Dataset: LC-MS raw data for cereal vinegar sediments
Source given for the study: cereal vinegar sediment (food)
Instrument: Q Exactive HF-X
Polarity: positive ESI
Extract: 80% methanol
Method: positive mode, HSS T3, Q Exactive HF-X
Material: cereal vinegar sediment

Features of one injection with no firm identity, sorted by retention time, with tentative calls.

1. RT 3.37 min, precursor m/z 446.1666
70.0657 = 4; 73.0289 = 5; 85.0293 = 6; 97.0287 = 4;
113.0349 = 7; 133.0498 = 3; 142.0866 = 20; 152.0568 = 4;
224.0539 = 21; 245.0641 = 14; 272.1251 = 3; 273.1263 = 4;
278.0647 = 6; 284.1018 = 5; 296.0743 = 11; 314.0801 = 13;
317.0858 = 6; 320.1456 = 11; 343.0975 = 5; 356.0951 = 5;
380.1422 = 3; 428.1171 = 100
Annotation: Low-mass fragments fit 142.0866 C7H12NO2+, 113.0349 C4H5N2O2+.

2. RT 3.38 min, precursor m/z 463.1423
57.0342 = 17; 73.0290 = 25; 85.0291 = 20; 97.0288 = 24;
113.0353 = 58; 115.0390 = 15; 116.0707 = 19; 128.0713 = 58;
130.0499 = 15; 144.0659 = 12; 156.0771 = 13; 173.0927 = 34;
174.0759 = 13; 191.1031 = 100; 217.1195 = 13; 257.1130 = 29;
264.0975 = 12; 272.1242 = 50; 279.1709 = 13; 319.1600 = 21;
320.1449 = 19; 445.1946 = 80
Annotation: Low-mass fragments fit 173.0927 C7H13N2O3+, 156.0771 C6H10N3O2+, 144.0659 C6H10NO3+, 130.0499 C5H8NO3+, 128.0713 C6H10NO2+, 116.0707 C5H10NO2+, 115.0390 C5H7O3+, 113.0353 C4H5N2O2+, 97.0288 C5H5O2+, 85.0291 C4H5O2+, 73.0290 C3H5O2+, 57.0342 C3H5O+.

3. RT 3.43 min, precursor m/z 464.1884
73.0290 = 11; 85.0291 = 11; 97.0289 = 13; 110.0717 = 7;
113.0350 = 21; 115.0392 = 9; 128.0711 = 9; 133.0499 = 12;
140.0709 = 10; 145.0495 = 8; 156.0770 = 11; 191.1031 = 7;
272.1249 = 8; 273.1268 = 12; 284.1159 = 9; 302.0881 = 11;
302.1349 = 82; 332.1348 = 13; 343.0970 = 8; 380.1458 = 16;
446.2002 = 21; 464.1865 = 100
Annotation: Low-mass fragments fit 156.0770 C6H10N3O2+, 140.0709 C7H10NO2+, 133.0499 C5H9O4+, 128.0711 C6H10NO2+, 115.0392 C5H7O3+, 113.0350 C4H5N2O2+, 110.0717 C5H8N3+, 97.0289 C5H5O2+, 85.0291 C4H5O2+, 73.0290 C3H5O2+. Tentative formulas, best first: C19H26N7O7+ (score 0.13, explains 81%).

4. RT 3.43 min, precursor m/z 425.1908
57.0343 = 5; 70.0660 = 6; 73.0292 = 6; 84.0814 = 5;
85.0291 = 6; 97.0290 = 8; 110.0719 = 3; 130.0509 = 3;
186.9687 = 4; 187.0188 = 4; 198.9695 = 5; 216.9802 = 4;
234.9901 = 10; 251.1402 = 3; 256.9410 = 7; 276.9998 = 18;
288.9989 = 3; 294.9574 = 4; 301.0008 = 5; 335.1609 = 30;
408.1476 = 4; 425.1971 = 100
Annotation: Low-mass fragments fit 130.0509 C5H8NO3+, 110.0719 C5H8N3+, 97.0290 C5H5O2+, 85.0291 C4H5O2+, 84.0814 C5H10N+, 73.0292 C3H5O2+, 70.0660 C4H8N+. Commonly read as 84.0814 (lysine or pipecolate immonium), 70.0660 (proline immonium), though other structures fit.

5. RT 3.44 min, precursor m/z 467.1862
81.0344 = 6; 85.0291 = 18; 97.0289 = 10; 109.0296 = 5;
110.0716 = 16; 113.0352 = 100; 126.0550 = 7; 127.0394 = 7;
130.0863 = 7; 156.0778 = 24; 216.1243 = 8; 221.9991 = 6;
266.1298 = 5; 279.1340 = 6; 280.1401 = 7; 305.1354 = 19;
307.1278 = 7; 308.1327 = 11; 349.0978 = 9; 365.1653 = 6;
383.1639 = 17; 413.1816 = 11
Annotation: Best ion formula, uncertain: C18H31N2O12+. This ion alone may not settle the call.
Peaks:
- 81.0344 C5H5O+
- 85.0291 C4H5O2+
- 97.0289 C5H5O2+
- 109.0296 C6H5O2+
- 113.0352 C4H5N2O2+
- 126.0550 C6H8NO2+
- 127.0394 C6H7O3+
- 130.0863 C6H12NO2+
- 216.1243 C10H18NO4+
- 280.1401 C11H22NO7+
- 305.1354 C12H21N2O7+

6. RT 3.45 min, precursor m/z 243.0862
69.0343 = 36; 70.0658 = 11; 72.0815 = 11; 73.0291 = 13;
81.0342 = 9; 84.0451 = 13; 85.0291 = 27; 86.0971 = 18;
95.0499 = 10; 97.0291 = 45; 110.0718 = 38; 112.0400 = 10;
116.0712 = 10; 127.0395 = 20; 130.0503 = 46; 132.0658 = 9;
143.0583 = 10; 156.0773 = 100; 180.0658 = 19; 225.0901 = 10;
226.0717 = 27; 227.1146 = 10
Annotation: Mass differences fit C6H10O4 to 97.0291. Low-mass fragments fit 132.0658 C5H10NO3+, 127.0395 C6H7O3+, 112.0400 C5H6NO2+, 110.0718 C5H8N3+, 97.0291 C5H5O2+, 95.0499 C6H7O+, 85.0291 C4H5O2+, 84.0451 C4H6NO+, 81.0342 C5H5O+, 73.0291 C3H5O2+, 72.0815 C4H10N+, 70.0658 C4H8N+, 69.0343 C4H5O+. Commonly read as 110.0718 (histidine immonium), though other structures fit.

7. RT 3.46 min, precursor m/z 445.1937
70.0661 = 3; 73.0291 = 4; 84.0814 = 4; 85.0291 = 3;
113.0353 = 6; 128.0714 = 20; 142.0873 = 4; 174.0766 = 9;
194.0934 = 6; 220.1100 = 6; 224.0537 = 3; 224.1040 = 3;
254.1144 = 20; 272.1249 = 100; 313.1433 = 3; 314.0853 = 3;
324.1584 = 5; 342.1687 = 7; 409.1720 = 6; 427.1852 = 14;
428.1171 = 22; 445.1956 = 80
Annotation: Mass differences fit H2O to 427.1852. Low-mass fragments fit 128.0714 C6H10NO2+, 113.0353 C4H5N2O2+. Tentative formulas, best first: C19H25N8O5+ (score 0.36, explains 82%).

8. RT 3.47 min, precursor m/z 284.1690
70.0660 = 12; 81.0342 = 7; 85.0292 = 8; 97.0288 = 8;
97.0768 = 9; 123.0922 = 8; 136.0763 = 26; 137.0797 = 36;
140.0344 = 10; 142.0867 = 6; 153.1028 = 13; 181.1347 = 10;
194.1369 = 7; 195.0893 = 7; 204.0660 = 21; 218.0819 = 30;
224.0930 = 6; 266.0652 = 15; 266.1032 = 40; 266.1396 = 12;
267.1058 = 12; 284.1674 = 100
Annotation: Low-mass fragments fit 142.0867 C7H12NO2+, 136.0763 C8H10NO+, 97.0768 C5H9N2+, 97.0288 C5H5O2+, 85.0292 C4H5O2+, 81.0342 C5H5O+. Commonly read as 136.0763 (tyrosine immonium), though other structures fit.

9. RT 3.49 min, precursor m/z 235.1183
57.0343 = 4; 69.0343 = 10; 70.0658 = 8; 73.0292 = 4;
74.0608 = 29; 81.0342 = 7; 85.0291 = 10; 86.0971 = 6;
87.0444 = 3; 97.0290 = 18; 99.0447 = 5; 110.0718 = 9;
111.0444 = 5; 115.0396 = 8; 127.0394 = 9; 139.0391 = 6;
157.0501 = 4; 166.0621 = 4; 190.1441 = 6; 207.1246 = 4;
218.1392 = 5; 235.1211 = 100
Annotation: Mass differences fit CO to 207.1246. Low-mass fragments fit 115.0396 C5H7O3+, 110.0718 C5H8N3+, 99.0447 C5H7O2+, 87.0444 C4H7O2+, 86.0971 C5H12N+, 85.0291 C4H5O2+, 74.0608 C3H8NO+, 73.0292 C3H5O2+, 70.0658 C4H8N+, 69.0343 C4H5O+. Commonly read as 110.0718 (histidine immonium), 86.0971 (leucine or isoleucine immonium), 70.0658 (proline immonium), though other structures fit.

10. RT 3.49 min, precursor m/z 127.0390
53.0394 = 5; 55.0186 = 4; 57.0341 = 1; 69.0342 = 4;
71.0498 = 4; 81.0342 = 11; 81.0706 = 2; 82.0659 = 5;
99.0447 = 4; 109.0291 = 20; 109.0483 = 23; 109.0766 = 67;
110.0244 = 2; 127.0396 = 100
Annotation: Ion formula C6H7O3+; adduct and structure open. This ion alone may not settle the call.

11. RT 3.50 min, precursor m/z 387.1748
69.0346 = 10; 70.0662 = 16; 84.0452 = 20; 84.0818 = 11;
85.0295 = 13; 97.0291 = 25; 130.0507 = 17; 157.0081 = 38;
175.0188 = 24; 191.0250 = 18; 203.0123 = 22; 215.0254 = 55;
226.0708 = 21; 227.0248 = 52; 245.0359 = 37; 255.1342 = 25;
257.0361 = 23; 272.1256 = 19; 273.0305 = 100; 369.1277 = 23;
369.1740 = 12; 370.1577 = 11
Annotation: Mass differences fit C5H8O4 to 255.1342. Low-mass fragments fit 130.0507 C5H8NO3+, 97.0291 C5H5O2+, 84.0452 C4H6NO+. Commonly read as 84.0452 (glutamate or glutamine fragment), though other structures fit.

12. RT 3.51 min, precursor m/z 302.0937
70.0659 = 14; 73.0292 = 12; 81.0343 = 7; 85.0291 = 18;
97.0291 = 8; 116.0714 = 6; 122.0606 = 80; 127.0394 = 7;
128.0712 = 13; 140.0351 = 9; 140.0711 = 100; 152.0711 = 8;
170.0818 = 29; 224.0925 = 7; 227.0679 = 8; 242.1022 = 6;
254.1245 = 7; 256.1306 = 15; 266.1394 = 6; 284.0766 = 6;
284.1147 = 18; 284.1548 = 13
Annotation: Low-mass fragments fit 122.0606 C7H8NO+, 97.0291 C5H5O2+, 85.0291 C4H5O2+, 81.0343 C5H5O+, 73.0292 C3H5O2+, 70.0659 C4H8N+.

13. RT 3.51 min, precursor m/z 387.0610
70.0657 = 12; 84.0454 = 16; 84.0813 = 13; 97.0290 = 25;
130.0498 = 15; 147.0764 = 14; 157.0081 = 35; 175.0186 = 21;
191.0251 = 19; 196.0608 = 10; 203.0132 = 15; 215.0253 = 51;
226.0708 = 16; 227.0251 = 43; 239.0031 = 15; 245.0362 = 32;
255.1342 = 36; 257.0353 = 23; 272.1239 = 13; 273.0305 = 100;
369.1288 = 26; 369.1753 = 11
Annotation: Low-mass fragments fit 97.0290 C5H5O2+, 84.0813 C5H10N+, 70.0657 C4H8N+.

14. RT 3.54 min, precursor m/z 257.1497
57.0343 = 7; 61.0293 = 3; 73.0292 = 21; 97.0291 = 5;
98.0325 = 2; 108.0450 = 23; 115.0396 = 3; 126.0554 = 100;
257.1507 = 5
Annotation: Best ion formula, uncertain: C12H21N2O4+.
Peaks:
- 57.0343 C3H5O+
- 73.0292 C3H5O2+
- 97.0291 C5H5O2+
- 108.0450 C6H6NO+
- 126.0554 C6H8NO2+
- 257.1507 precursor

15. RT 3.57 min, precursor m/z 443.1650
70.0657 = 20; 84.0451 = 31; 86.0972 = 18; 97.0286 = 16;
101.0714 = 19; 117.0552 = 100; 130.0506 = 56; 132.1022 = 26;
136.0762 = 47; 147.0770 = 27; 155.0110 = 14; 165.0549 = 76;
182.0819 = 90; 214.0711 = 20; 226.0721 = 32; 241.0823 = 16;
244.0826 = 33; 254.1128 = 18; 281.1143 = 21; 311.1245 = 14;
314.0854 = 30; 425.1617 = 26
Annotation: Mass differences fit C5H8O4 to 311.1245, C6H10O5 to 281.1143. Low-mass fragments fit 147.0770 C5H11N2O3+, 136.0762 C8H10NO+, 132.1022 C6H14NO2+, 130.0506 C5H8NO3+, 117.0552 C5H9O3+, 101.0714 C4H9N2O+, 97.0286 C5H5O2+, 86.0972 C5H12N+, 84.0451 C4H6NO+, 70.0657 C4H8N+. Commonly read as 136.0762 (tyrosine immonium), 86.0972 (leucine or isoleucine immonium), 84.0451 (glutamate or glutamine fragment), though other structures fit. Tentative formulas, best first: C19H27N2O10+ (score 0.18, explains 83%).
